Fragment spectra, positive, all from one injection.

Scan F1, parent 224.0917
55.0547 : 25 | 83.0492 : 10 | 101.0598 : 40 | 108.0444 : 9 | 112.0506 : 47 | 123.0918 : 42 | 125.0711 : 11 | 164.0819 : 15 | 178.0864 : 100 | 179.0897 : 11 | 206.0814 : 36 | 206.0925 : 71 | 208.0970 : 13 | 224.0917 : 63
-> Assigned ions: 206.0814 C11H12NO3+, 178.0864 C10H12NO2+, 108.0444 C6H6NO+, 101.0598 C5H9O2+, 83.0492 C5H7O+, 55.0547 C4H7+. Ion C11H14NO4+, likely [M+H]+ of C11H13NO4; structure open. RT = 25 s

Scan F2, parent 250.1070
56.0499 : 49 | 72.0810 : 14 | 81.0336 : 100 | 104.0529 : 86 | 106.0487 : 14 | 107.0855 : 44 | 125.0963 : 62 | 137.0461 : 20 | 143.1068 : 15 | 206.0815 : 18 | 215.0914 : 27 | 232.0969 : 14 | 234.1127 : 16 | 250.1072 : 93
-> Ion formula probably C13H16NO4+. This scan alone may not settle the call. RT = 36 s

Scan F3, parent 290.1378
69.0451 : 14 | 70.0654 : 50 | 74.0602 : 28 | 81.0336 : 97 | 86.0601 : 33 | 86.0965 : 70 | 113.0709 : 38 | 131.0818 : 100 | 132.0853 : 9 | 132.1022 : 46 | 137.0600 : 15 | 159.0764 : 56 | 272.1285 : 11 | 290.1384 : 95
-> Ion formula probably C16H20NO4+. This scan alone may not settle the call. RT = 43 s

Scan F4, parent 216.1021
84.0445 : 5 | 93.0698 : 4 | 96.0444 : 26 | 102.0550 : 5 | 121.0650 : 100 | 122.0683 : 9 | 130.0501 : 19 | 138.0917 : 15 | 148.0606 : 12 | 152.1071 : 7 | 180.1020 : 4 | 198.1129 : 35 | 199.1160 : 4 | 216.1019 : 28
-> Main product ions: 121.0650 C8H9O+, 102.0550 C4H8NO2+, 96.0444 C5H6NO+. Ion formula probably C13H14NO2+. RT = 45 s

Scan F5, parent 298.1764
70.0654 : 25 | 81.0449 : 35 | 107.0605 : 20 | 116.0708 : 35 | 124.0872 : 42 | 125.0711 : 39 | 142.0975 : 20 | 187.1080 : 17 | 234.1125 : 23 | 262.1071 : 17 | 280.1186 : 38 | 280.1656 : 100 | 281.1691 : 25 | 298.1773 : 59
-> Ion C14H24N3O4+, likely [M+H]+ of C14H23N3O4; structure open. RT = 48 s.
Possible structures for C14H23N3O4 [M+H]+ (probability): O=C(O)CCCCCCC(=O)NC(CO)Cc1cnc[nH]1 (in silico), p=21% | other, p=79%

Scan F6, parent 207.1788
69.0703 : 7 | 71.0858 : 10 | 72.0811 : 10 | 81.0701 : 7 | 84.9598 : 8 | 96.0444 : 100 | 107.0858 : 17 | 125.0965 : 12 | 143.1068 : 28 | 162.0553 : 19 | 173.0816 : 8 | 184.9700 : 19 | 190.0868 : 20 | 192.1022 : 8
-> No confident match or formula. RT = 55 s

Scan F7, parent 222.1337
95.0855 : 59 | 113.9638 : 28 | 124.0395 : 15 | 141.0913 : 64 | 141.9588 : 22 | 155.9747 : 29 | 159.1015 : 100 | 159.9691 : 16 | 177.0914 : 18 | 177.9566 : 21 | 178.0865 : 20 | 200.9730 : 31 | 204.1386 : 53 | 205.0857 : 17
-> Fragment formulas: 159.1015 C8H15O3+, 141.0913 C8H13O2+. Ion C9H20NO5+, likely [M+NH4]+ of C9H16O5; structure open. RT = 146 s

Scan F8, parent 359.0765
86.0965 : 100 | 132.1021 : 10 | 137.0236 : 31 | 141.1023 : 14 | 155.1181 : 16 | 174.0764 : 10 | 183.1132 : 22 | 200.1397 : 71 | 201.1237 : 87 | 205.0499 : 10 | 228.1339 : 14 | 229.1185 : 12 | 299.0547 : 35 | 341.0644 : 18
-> Losses from the precursor: C2H4O2 to 299.0547. Small ions: 155.1181 C8H15N2O+, 141.1023 C7H13N2O+, 86.0965 C5H12N+. Commonly read as 86.0965 (leucine or isoleucine immonium), though other structures fit. RT = 155 s

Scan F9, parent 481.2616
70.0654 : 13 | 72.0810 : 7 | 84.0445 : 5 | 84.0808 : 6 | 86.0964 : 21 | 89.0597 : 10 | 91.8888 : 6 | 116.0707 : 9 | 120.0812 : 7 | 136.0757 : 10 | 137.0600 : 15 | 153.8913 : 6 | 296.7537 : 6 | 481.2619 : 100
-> Formula candidates: C29H38ClN2O2+, score 0.38. Small ions: 137.0600 C8H9O2+, 86.0964 C5H12N+, 70.0654 C4H8N+. Commonly read as 86.0964 (leucine or isoleucine immonium), 70.0654 (proline immonium), though other structures fit. RT = 157 s

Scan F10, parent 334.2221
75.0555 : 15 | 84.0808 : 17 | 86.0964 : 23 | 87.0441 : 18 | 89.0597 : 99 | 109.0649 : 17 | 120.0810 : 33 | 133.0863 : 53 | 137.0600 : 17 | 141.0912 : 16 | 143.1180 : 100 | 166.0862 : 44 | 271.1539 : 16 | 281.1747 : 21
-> Ion formula probably C16H32NO6+. Another ion of the same compound would help confirm this. RT = 164 s

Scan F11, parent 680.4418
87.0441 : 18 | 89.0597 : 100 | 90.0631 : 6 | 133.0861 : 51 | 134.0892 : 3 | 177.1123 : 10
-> Assigned ions: 133.0861 C6H13O3+, 89.0597 C4H9O2+. Ion C30H66NO15+, likely [M+NH4]+ of C30H62O15; structure open. Class: Organooxygen compounds. RT = 171 s.
Possible structures for C30H62O15 [M+NH4]+ (probability): CCOCCOCCOCCOCCOCCOCCOCCOCCOCCOCCOCCOCCOCCOCCO, p=43% | OCCOCCOCCOCCOCCOCCOCCCCOCCOCCOCCOCCOCCOCCOCCO, p=17% | other, p=40%

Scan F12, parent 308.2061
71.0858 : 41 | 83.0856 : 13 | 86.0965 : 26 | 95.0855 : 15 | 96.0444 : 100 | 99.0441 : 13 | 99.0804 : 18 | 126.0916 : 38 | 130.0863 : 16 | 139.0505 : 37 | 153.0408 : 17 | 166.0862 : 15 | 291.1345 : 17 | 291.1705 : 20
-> Main product ions: 126.0916 C7H12NO+, 96.0444 C5H6NO+, 86.0965 C5H12N+, 71.0858 C5H11+. Ion formula probably C14H30NO6+. RT = 177 s

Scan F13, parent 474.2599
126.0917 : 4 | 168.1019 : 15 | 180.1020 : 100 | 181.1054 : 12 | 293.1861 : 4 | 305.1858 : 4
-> Formula candidates: C25H36N3O6+, score 0.60. If right, neutral C25H35N3O6, [M+H]+. Under C25H36N3O6+: main product ions: 180.1020 C10H14NO2+, 168.1019 C9H14NO2+. RT = 207 s

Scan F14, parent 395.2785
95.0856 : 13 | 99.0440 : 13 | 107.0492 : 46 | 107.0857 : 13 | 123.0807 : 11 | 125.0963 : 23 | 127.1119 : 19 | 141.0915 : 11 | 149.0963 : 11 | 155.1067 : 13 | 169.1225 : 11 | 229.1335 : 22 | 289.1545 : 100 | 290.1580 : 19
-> Ion formula probably C23H39O5+. This scan alone may not settle the call. RT = 249 s

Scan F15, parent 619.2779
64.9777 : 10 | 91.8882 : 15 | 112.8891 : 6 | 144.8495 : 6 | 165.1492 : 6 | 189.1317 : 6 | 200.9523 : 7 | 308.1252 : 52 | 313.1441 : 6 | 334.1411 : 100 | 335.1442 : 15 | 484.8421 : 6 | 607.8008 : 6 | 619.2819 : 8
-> Tentatively O=C(C1C(C=CC=Cc2ccc3c(c2)OCO3)C(C=Cc2ccc3c(c2)OCO3)C1C(=O)N1CCCCC1)N1CCCCC1 or a related isomer (C36H40N2O6, [M+Na]+). Another ion of the same compound would help confirm this. RT = 335 s

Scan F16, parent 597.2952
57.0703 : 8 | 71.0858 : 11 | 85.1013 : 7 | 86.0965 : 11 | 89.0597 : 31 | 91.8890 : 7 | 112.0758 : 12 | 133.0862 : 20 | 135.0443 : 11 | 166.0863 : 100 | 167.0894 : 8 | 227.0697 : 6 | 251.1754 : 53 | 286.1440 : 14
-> Fragments: 286.1440 C17H20NO3+, 251.1754 C14H23N2O2+, 166.0863 C9H12NO2+. Ion C36H41N2O6+, likely [M+H]+ of C36H40N2O6; structure open. Class: Benzodioxoles. RT = 357 s.
Possible structures for C36H40N2O6 [M+H]+ (probability): O=C(C1C(C=CC=Cc2ccc3c(c2)OCO3)C(C=Cc2ccc3c(c2)OCO3)C1C(=O)N1CCCCC1)N1CCCCC1, p=15% | other, p=85%
